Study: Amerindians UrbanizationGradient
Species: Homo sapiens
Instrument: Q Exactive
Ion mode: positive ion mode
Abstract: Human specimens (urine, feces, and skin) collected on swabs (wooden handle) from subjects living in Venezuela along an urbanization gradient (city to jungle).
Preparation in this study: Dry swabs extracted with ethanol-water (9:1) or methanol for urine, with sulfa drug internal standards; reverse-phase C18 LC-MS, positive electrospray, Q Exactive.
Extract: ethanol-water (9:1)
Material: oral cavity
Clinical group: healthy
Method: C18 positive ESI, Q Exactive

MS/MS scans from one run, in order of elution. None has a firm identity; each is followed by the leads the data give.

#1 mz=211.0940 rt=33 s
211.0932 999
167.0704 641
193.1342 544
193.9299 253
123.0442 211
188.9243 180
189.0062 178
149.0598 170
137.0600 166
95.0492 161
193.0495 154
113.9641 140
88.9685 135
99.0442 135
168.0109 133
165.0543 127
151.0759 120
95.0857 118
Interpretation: By mass alone: 95.0857 C7H11+.

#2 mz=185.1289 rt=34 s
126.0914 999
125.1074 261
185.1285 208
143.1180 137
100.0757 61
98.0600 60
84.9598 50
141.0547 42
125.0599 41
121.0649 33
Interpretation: Tentatively N-[3-(2-oxopyrrolidin-1-yl)propyl]acetamide, CC(=O)NCCCN1CCCC1=O or a related isomer (C9H16N2O2, [M+H]+). Class: Pyrrolidines. Estimated probability 0.52.
Ranked candidates for C9H16N2O2 [M+H]+: N-[3-(2-oxopyrrolidin-1-yl)propyl]acetamide, CC(=O)NCCCN1CCCC1=O, p=0.44; not listed, p=0.56
Assigned peaks: m/z 185.1285 C9H17N2O2+ (precursor); m/z 143.1180 C7H15N2O+; m/z 126.0914 C7H12NO+; m/z 125.0599 C7H9O2+; m/z 100.0757 C5H10NO+; m/z 98.0600 C5H8NO+

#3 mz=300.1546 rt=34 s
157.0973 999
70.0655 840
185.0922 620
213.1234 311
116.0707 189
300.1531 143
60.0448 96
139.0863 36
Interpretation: [M+H]+ of C13H21N3O5; probably Ser-Pro-Pro, NC(CO)C(=O)N1CCCC1C(=O)N1CCCC1C(=O)O or a near isomer. Class: Polypeptides. Estimated probability 0.76.
Ranked candidates for C13H21N3O5 [M+H]+: Ser-Pro-Pro, NC(CO)C(=O)N1CCCC1C(=O)N1CCCC1C(=O)O, p=0.76; not listed, p=0.24
Assigned peaks: m/z 300.1531 C13H22N3O5+ (precursor); m/z 213.1234 C10H17N2O3+; m/z 185.0922 C8H13N2O3+; m/z 157.0973 C7H13N2O2+; m/z 116.0707 C5H10NO2+; m/z 70.0655 C4H8N+; m/z 60.0448 C2H6NO+

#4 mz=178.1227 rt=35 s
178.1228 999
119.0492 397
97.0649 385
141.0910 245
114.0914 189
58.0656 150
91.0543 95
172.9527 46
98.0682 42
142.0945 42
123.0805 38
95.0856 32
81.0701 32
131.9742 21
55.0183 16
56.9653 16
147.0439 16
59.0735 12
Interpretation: [M]+ of C11H16NO; best candidate, uncertain: trimethyl(phenacyl)azanium, C[N+](C)(C)CC(=O)c1ccccc1. Estimated probability 0.67.
Ranked candidates for C11H16NO [M]+: trimethyl(phenacyl)azanium, C[N+](C)(C)CC(=O)c1ccccc1, p=0.67; not listed, p=0.33
Assigned peaks: m/z 178.1228 C11H16NO+ (precursor); m/z 119.0492 C8H7O+; m/z 114.0914 C6H12NO+; m/z 97.0649 C6H9O+; m/z 95.0856 C7H11+; m/z 91.0543 C7H7+; m/z 81.0701 C6H9+; m/z 58.0656 C3H8N+; m/z 55.0183 C3H3O+

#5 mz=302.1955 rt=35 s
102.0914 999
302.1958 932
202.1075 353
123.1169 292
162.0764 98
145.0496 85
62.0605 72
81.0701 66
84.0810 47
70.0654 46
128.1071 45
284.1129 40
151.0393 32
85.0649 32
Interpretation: Tentatively CC1(C)CC(OC(=O)CCC(=O)O)CC(C)(C)N1CCO or a related isomer (C15H27NO5, [M+H]+). Estimated probability 0.51.
Ranked candidates for C15H27NO5 [M+H]+: CC1(C)CC(O)CC(C)(C)N1CCOC(=O)CCC(=O)O, p=0.30; CC1(C)CC(OC(=O)CCC(=O)O)CC(C)(C)N1CCO, p=0.30; not listed, p=0.40
Assigned peaks: m/z 302.1958 C15H28NO5+ (precursor); m/z 202.1075 C9H16NO4+; m/z 162.0764 C6H12NO4+; m/z 145.0496 C6H9O4+; m/z 128.1071 C7H14NO+; m/z 123.1169 C9H15+; m/z 102.0914 C5H12NO+; m/z 84.0810 C5H10N+; m/z 81.0701 C6H9+; m/z 70.0654 C4H8N+; m/z 62.0605 C2H8NO+

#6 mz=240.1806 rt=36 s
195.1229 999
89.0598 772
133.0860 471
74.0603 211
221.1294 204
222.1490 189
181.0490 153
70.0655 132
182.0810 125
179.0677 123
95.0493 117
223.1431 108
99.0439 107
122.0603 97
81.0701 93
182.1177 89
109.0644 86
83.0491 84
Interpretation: Ion formula probably C10H26NO5+. This scan alone may not settle the call. Estimated probability 0.80.
Assigned peaks: m/z 195.1229 C8H19O5+; m/z 109.0644 C7H9O+; m/z 99.0439 C5H7O2+; m/z 95.0493 C6H7O+; m/z 89.0598 C4H9O2+; m/z 83.0491 C5H7O+; m/z 81.0701 C6H9+

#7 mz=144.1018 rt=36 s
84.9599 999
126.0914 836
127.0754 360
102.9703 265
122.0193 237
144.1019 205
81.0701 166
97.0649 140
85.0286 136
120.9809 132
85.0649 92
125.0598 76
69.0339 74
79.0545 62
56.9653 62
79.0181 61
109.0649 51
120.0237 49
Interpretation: The ion is C7H14NO2+. Estimated probability 0.99.
Assigned peaks: m/z 144.1019 C7H14NO2+ (precursor); m/z 127.0754 C7H11O2+; m/z 109.0649 C7H9O+; m/z 97.0649 C6H9O+; m/z 85.0649 C5H9O+; m/z 85.0286 C4H5O2+; m/z 81.0701 C6H9+; m/z 79.0545 C6H7+; m/z 79.0181 C5H3O+; m/z 69.0339 C4H5O+

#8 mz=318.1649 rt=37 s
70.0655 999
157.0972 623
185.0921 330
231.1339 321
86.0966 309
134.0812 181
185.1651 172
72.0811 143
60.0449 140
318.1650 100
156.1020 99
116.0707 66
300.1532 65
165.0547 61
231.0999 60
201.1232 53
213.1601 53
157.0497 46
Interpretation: Ion formula probably C13H24N3O6+. Estimated probability 0.64.
Assigned peaks: m/z 318.1650 C13H24N3O6+ (precursor); m/z 231.1339 C10H19N2O4+; m/z 213.1601 C11H21N2O2+; m/z 201.1232 C9H17N2O3+; m/z 185.1651 C10H21N2O+; m/z 185.0921 C8H13N2O3+; m/z 165.0547 C9H9O3+; m/z 157.0972 C7H13N2O2+; m/z 157.0497 C7H9O4+; m/z 156.1020 C8H14NO2+; m/z 134.0812 C5H12NO3+; m/z 116.0707 C5H10NO2+; m/z 86.0966 C5H12N+; m/z 72.0811 C4H10N+; m/z 70.0655 C4H8N+; m/z 60.0449 C2H6NO+
